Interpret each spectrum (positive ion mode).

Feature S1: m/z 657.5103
strong (>30%): 657.5096 [C39H70NaO6+ precursor]
medium (5-30%): 319.2267
weak (<5%): 655.5762 655.4965 655.4336 655.3448 654.6005 521.4447 375.2523 [C21H36NaO4+] 340.2971 339.2926 320.2301 311.2997 297.2796 [C19H37O2+] 283.2629 279.1270 237.1118 [C11H18NaO4+] 197.0815 [C10H13O4+] 193.0844 [C9H14NaO3+] 181.0839 [C8H14NaO3+] 136.0589 135.1185 95.0856 [C7H11+]
What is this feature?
Tentative composition C39H70NaO6+. Elutes at 10.5 min.

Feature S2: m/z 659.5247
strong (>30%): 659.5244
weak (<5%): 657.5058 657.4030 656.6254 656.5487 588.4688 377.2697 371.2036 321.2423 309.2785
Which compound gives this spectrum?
The ion is C39H72NaO6+. A better scan would help confirm this. Elutes at 10.8 min.

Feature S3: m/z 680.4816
strong (>30%): 663.4539 [C42H64O4P+] 608.3970 607.3926 [C38H56O4P+] 552.3329 551.3323 [C34H48O4P+] 496.2748 [C30H41O4P+•] 495.2678 [C30H40O4P+]
medium (5-30%): 678.5077 677.5258 677.4750 664.4553 609.3937 [C37H56NO4P+•] 563.4639 553.3395 497.2749 439.2031 [C26H32O4P+] 264.2685 [C18H34N+] 85.1032 71.0866 [C5H11+]
weak (<5%): 678.6265 665.4552 440.2128 383.1390 282.2780 265.2735 183.0593
Identity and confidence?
[M+NH4]+ of C42H63O4P, probably Tris(2,4-di-tert-butylphenyl)phosphate, CC(C)(C)c1ccc(OP(=O)(Oc2ccc(C(C)(C)C)cc2C(C)(C)C)Oc2ccc(C(C)(C)C)cc2C(C)(C)C)c(C(C)(C)C)c1. Likely class: Organic phosphoric acids and derivatives. Estimated probability 0.79. Elutes at 11.1 min.
Structure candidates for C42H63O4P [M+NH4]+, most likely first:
- Tris(2,4-di-tert-butylphenyl)phosphate, CC(C)(C)c1ccc(OP(=O)(Oc2ccc(C(C)(C)C)cc2C(C)(C)C)Oc2ccc(C(C)(C)C)cc2C(C)(C)C)c(C(C)(C)C)c1: 0.79
- none of these: 0.21

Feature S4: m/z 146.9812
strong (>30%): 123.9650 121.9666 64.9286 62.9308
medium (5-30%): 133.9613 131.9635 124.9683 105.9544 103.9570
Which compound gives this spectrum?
Likely inorganic or metal-containing ion. Estimated probability 0.80. Elutes at 11.1 min.

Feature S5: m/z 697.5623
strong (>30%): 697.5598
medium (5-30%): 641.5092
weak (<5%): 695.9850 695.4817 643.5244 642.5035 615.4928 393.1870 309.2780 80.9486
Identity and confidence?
Likely inorganic or metal-containing ion. Estimated probability 0.65. Elutes at 11.3 min.

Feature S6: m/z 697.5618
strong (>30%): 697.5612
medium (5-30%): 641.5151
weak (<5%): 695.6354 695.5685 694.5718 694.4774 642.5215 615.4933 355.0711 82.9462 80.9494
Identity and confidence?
Likely inorganic or metal-containing ion. Estimated probability 0.65. Elutes at 11.3 min.

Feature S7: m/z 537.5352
strong (>30%): 282.2806 [C18H36NO+]
medium (5-30%): 299.3069 [C18H39N2O+] 283.2836 281.2966 [C18H37N2+]
weak (<5%): 300.3114
Which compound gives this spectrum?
[M+H]+ of C34H68N2O2; a weak lead is N-[2-(hexadecanoylamino)ethyl]hexadecanamide, CCCCCCCCCCCCCCCC(=O)NCCNC(=O)CCCCCCCCCCCCCCC or something close to it. Likely class: Fatty Acyls. Estimated probability 0.68. Elutes at 11.5 min.
Structure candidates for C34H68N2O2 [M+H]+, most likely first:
- N-[2-(hexadecanoylamino)ethyl]hexadecanamide, CCCCCCCCCCCCCCCC(=O)NCCNC(=O)CCCCCCCCCCCCCCC: 0.68
- none of these: 0.32

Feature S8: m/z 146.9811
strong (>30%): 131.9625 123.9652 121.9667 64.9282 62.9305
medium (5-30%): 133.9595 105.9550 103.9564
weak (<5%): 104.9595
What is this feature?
Likely inorganic or metal-containing ion. Estimated probability 0.80. Elutes at 11.6 min.

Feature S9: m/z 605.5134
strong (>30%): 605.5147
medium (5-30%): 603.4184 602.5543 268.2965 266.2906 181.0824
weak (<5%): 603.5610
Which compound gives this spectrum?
Likely inorganic or metal-containing ion. A better scan would help confirm this. Estimated probability 0.78. Elutes at 11.7 min.

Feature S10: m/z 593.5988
strong (>30%): 310.3115 [C20H40NO+]
medium (5-30%): 593.6014 [C38H77N2O2+ precursor] 327.3375 [C20H43N2O+] 311.3143 309.3280 [C20H41N2+]
weak (<5%): 328.3391
What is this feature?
Likely CCCCCCCCCCCCCCCCCC(=O)NCCNC(=O)CCCCCCCCCCCCCCCCC or a close isomer (C38H76N2O2, [M+H]+). Likely class: Fatty Acyls. Estimated probability 0.75. Elutes at 11.9 min.
Structure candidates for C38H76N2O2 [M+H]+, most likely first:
- CCCCCCCCCCCCCCCCCC(=O)NCCNC(=O)CCCCCCCCCCCCCCCCC: 0.75
- none of these: 0.25

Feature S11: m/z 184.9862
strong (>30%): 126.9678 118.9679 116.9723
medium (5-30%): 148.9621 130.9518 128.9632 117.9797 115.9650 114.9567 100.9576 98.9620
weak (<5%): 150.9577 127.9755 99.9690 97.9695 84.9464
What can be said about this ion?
Likely inorganic or metal-containing ion. Estimated probability 0.80. Elutes at 12.2 min.

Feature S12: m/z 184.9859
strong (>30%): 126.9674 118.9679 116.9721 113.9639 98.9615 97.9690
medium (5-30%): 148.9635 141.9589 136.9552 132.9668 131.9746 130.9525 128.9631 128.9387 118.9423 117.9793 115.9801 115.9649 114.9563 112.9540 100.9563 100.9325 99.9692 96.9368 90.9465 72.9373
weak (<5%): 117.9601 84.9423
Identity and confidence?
Likely inorganic or metal-containing ion. Estimated probability 0.80. Elutes at 12.3 min.

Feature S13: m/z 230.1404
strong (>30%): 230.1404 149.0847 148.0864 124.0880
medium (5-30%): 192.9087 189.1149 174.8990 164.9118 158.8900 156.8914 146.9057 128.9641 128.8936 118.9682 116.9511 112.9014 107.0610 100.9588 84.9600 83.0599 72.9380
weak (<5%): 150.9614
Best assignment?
Tentative composition C12H16N5+. Elutes at 12.3 min.

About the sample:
Organism or sample type: Homo sapiens
MS platform: maXis
Preparation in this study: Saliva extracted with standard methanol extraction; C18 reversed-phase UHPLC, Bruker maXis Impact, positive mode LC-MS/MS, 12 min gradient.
Time: time point 7
Material: saliva
Extract: methanol
Project: SEED - Saliva Metabolomics
